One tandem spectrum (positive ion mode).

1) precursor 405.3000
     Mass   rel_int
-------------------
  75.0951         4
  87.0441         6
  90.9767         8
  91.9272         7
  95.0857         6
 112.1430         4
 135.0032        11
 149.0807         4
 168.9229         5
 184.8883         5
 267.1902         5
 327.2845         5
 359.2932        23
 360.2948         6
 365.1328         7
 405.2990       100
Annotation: Losses from the precursor: CH2O2 to 359.2932. Tentative composition C25H41O4+. This scan alone may not settle the call. Elutes at 302 s.

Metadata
Organism or sample type: Homo sapiens
Instrument: Q Exactive
Method: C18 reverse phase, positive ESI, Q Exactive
Run type: standard
Extract: ethanol-water (9:1)
Repository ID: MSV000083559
